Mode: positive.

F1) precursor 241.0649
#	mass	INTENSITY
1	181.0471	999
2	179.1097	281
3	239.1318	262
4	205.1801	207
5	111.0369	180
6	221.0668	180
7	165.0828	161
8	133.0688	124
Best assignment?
[M+Na]+ of C9H14O6; best candidate, uncertain: triacetin, CC(=O)OCC(COC(C)=O)OC(C)=O. RT = 184 s

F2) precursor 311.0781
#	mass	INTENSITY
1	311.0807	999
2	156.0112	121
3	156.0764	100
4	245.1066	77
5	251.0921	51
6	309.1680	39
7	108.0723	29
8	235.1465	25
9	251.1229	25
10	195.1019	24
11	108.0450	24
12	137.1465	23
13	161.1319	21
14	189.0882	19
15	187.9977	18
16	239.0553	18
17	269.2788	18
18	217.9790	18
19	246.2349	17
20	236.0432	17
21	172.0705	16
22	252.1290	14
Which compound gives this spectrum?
[M+H]+ of C12H14N4O4S; best candidate, uncertain: Sulfadimethoxine, COc1cc(NS(=O)(=O)c2ccc(N)cc2)nc(OC)n1. RT = 211 s.
Fragment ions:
- 108.0450 C6H6NO+
- 156.0112 C6H6NO2S+
- 156.0764 C6H10N3O2+
- 172.0705 C6H10N3O3+
- 239.0553 C12H7N4O2+
- 311.0807 precursor
Possible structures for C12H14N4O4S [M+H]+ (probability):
- Sulfadimethoxine, COc1cc(NS(=O)(=O)c2ccc(N)cc2)nc(OC)n1, p=0.58
- Sulfadoxine, COc1ncnc(NS(=O)(=O)c2ccc(N)cc2)c1OC, p=0.11
- sulphamoprine, COc1cc(OC)nc(NS(=O)(=O)c2ccc(N)cc2)n1, p=0.06
- other, p=0.25

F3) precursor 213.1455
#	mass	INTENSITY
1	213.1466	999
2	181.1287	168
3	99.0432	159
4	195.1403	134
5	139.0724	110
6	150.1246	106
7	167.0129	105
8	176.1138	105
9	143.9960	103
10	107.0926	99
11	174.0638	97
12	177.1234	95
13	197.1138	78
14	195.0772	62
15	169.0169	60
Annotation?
The ion is C10H22NaO3+. Another ion of the same compound would help confirm this. RT = 237 s

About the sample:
Acquired on: maXis
Preparation in this study: Mouse samples and SA113 culture extracts (EtOAc/CHCl3 or MeOH) analysed by LC-MS on a maXis qTOF instrument.
Material: standard mix of six compounds
Run type: standard
Title: Staphylococcus aureus SA113 - Mice atopic dermatitis experiments
Keywords: atopic dermatitis, Staphylococcus aureus
